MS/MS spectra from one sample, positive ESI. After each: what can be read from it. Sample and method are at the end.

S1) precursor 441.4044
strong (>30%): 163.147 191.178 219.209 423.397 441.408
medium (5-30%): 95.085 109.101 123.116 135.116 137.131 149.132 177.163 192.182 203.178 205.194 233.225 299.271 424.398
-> C31H53O+; most likely C31H52O as [M+H]+. No structure assigned. This scan alone may not settle the call. It comes off at 18.5 min.
Peak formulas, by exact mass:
  441.408: C31H53O+ precursor
  423.397: C31H51+
  299.271: C22H35+
  233.225: C17H29+
  219.209: C16H27+
  205.194: C15H25+
  203.178: C15H23+
  191.178: C14H23+
  177.163: C13H21+
  163.147: C12H19+
  149.132: C11H17+
  137.131: C10H17+
  135.116: C10H15+
  123.116: C9H15+
  109.101: C8H13+
  95.085: C7H11+

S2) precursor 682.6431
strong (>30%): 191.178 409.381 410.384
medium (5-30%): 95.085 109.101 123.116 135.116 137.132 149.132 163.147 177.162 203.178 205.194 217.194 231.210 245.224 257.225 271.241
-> C46H84NO2+; most likely C46H80O2 as [M+NH4]+. No structure assigned. This scan alone may not settle the call. It comes off at 18.5 min.
Peak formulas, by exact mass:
  409.381: C30H49+
  271.241: C20H31+
  257.225: C19H29+
  245.224: C18H29+
  231.210: C17H27+
  217.194: C16H25+
  205.194: C15H25+
  203.178: C15H23+
  191.178: C14H23+
  177.162: C13H21+
  163.147: C12H19+
  149.132: C11H17+
  137.132: C10H17+
  135.116: C10H15+
  123.116: C9H15+
  109.101: C8H13+
  95.085: C7H11+

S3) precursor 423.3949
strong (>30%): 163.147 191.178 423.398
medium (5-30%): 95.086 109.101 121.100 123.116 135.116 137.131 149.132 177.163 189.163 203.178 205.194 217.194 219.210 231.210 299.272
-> Best ion formula, uncertain: C31H51+. This scan alone may not settle the call. It comes off at 18.5 min.
Peak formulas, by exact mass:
  423.398: C31H51+ precursor
  299.272: C22H35+
  231.210: C17H27+
  219.210: C16H27+
  217.194: C16H25+
  205.194: C15H25+
  203.178: C15H23+
  191.178: C14H23+
  189.163: C14H21+
  177.163: C13H21+
  163.147: C12H19+
  149.132: C11H17+
  137.131: C10H17+
  135.116: C10H15+
  123.116: C9H15+
  121.100: C9H13+
  109.101: C8H13+
  95.086: C7H11+

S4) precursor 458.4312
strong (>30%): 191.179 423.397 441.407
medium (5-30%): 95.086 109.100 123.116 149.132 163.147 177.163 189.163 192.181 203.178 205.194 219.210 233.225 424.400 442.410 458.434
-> Ion formula C31H56NO+; adduct and structure open. This scan alone may not settle the call. It comes off at 18.5 min.
Peak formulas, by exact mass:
  458.434: C31H56NO+ precursor
  441.407: C31H53O+
  423.397: C31H51+
  233.225: C17H29+
  219.210: C16H27+
  205.194: C15H25+
  203.178: C15H23+
  191.179: C14H23+
  189.163: C14H21+
  177.163: C13H21+
  163.147: C12H19+
  149.132: C11H17+
  123.116: C9H15+
  109.100: C8H13+
  95.086: C7H11+

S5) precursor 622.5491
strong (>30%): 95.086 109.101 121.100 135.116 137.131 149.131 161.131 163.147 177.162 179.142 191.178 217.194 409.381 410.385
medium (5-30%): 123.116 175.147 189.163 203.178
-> Fragments with one fitting formula: 95.086 C7H11+. Tentative formulas, best first: C42H72NO2+ 0.11. It comes off at 18.5 min.

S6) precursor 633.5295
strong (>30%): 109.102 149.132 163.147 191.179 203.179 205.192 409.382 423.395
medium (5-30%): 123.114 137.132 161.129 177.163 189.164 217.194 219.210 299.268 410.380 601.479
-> Fragments with one fitting formula: 109.102 C8H13+. It comes off at 18.6 min.

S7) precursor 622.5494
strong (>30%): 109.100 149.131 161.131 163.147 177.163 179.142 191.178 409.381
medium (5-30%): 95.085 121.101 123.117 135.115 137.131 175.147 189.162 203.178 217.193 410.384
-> Tentative formulas, best first: C42H72NO2+ 0.11. It comes off at 18.6 min.

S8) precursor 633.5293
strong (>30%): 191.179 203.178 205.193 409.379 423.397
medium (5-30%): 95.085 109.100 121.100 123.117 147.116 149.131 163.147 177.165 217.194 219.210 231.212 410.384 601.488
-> Fragments with one fitting formula: 123.117 C9H15+. It comes off at 18.6 min.

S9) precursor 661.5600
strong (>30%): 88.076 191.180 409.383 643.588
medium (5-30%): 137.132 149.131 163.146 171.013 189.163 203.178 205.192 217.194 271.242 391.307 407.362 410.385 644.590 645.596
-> Fragments with one fitting formula: 88.076 C4H10NO+. It comes off at 18.6 min.

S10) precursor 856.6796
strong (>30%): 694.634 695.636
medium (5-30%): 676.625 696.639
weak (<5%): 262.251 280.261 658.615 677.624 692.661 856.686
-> C49H94NO10+; most likely C49H93NO10 as [M+H]+. No structure assigned. It comes off at 18.6 min.
Peak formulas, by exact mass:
  856.686: C49H94NO10+ precursor
  694.634: C43H84NO5+
  677.624: C47H81O2+
  676.625: C43H82NO4+
Candidates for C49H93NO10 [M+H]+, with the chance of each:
  gracilarioside, CCCCCCCCCCCCCCCCCCCCCCCC(O)C(=O)NC(COC1OC(CO)C(O)C(O)C1O)C(O)C(O)CC=CCCCCC1CC1CCCC: 6%
  other: 94%

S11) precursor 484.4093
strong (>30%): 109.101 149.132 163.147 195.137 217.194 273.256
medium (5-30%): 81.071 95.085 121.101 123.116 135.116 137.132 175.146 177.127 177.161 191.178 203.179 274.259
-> Best ion formula, uncertain: C32H54NO2+. It comes off at 18.6 min.
Peak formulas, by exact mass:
  273.256: C20H33+
  217.194: C16H25+
  203.179: C15H23+
  195.137: C12H19O2+
  191.178: C14H23+
  177.161: C13H21+
  177.127: C12H17O+
  175.146: C13H19+
  163.147: C12H19+
  149.132: C11H17+
  137.132: C10H17+
  135.116: C10H15+
  123.116: C9H15+
  121.101: C9H13+
  109.101: C8H13+
  95.085: C7H11+
  81.071: C6H9+

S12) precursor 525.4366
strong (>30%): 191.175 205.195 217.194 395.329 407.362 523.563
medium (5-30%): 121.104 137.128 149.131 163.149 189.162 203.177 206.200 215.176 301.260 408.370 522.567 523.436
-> Best ion formula, uncertain: C34H57N2O2+. This ion alone may not settle the call. It comes off at 18.7 min.
Peak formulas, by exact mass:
  395.329: C28H43O+
  301.260: C20H33N2+
  217.194: C16H25+
  215.176: C11H23N2O2+
  205.195: C15H25+
  203.177: C15H23+
  191.175: C9H23N2O2+
  189.162: C14H21+
  163.149: C12H19+
  149.131: C11H17+

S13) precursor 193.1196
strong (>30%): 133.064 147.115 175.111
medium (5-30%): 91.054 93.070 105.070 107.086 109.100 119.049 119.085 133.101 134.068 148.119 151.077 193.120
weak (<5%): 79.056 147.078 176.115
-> Precursor loses CH2O2 to 147.115. It comes off at 18.7 min.

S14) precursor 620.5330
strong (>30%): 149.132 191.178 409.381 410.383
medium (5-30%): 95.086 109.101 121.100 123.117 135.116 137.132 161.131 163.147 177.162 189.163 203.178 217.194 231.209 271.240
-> Tentative formulas, best first: C42H70NO2+ 0.11. It comes off at 18.7 min.

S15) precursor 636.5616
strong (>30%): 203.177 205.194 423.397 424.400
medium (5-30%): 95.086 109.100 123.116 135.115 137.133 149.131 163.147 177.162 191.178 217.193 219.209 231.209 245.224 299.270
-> Unknown. It comes off at 18.7 min.

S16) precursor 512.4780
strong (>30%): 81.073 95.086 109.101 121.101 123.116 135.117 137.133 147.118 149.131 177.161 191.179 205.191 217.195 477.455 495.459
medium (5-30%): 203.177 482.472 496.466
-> Best ion formula, uncertain: C35H62NO+. This scan alone may not settle the call. It comes off at 18.7 min.
Peak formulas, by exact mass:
  495.459: C35H59O+
  482.472: C34H60N+
  217.195: C16H25+
  203.177: C15H23+
  191.179: C14H23+
  177.161: C13H21+
  149.131: C11H17+
  147.118: C11H15+
  137.133: C10H17+
  135.117: C10H15+
  123.116: C9H15+
  121.101: C9H13+
  109.101: C8H13+
  95.086: C7H11+

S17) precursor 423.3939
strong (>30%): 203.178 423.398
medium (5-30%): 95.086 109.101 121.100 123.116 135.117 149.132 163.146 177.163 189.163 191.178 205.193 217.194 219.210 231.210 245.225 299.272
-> Best ion formula, uncertain: C31H51+. This scan alone may not settle the call. It comes off at 18.7 min.
Peak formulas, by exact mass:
  423.398: C31H51+ precursor
  299.272: C22H35+
  245.225: C18H29+
  231.210: C17H27+
  219.210: C16H27+
  217.194: C16H25+
  205.193: C15H25+
  203.178: C15H23+
  191.178: C14H23+
  189.163: C14H21+
  177.163: C13H21+
  163.146: C12H19+
  149.132: C11H17+
  135.117: C10H15+
  123.116: C9H15+
  121.100: C9H13+
  109.101: C8H13+
  95.086: C7H11+

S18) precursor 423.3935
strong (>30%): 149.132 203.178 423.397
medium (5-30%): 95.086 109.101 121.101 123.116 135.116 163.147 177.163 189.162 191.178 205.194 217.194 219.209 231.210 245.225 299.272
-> Best ion formula, uncertain: C31H51+. It comes off at 18.8 min.
Peak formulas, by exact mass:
  423.397: C31H51+ precursor
  299.272: C22H35+
  245.225: C18H29+
  231.210: C17H27+
  219.209: C16H27+
  217.194: C16H25+
  205.194: C15H25+
  203.178: C15H23+
  191.178: C14H23+
  189.162: C14H21+
  177.163: C13H21+
  163.147: C12H19+
  149.132: C11H17+
  135.116: C10H15+
  123.116: C9H15+
  121.101: C9H13+
  109.101: C8H13+
  95.086: C7H11+

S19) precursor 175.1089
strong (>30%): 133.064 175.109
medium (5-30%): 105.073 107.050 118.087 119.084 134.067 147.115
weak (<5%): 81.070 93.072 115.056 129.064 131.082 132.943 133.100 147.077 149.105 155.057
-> Precursor loses CO to 147.115. Fragments with one fitting formula: 118.087 C5H12NO2+. It comes off at 18.8 min.

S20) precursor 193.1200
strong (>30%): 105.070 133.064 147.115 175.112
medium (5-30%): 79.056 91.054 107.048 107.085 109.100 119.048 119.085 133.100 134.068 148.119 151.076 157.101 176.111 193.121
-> Best ion formula, uncertain: C12H17O2+. This scan alone may not settle the call. It comes off at 18.8 min.
Peak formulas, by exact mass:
  193.121: C12H17O2+ precursor
  175.112: C12H15O+
  157.101: C12H13+
  151.076: C9H11O2+
  147.115: C11H15+
  133.100: C10H13+
  133.064: C9H9O+
  119.085: C9H11+
  119.048: C8H7O+
  109.100: C8H13+
  107.085: C8H11+
  107.048: C7H7O+
  105.070: C8H9+
  91.054: C7H7+
  79.056: C6H7+

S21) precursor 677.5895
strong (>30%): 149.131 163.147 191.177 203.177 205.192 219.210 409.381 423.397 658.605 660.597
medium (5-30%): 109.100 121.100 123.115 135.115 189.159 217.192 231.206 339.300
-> Not annotated. It comes off at 18.8 min.

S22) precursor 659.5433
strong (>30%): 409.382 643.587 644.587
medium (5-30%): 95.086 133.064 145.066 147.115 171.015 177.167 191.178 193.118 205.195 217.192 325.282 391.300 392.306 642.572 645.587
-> Fragments with one fitting formula: 95.086 C7H11+. It comes off at 18.8 min.

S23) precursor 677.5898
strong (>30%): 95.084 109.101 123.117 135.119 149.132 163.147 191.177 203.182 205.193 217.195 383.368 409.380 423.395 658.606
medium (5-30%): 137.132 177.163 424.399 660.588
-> Fragments with one fitting formula: 123.117 C9H15+. It comes off at 18.8 min.

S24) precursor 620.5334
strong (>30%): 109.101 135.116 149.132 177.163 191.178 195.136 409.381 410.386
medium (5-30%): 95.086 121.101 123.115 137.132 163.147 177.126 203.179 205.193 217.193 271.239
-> Fragments with one fitting formula: 95.086 C7H11+. Tentative formulas, best first: C42H70NO2+ 0.09. It comes off at 18.8 min.

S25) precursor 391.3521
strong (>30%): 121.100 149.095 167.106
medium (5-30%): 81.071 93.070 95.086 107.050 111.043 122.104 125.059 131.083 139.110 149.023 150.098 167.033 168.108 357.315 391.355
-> Fragments with one fitting formula: 95.086 C7H11+, 93.070 C7H9+, 81.071 C6H9+. It comes off at 18.8 min.

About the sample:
MS platform: Maxis II q-TOF
Preparation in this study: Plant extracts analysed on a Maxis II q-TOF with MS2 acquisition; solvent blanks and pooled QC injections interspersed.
This injection: run type: pooled QC
Study: Various plant parts
Tags: Euphorbia, LC-MS
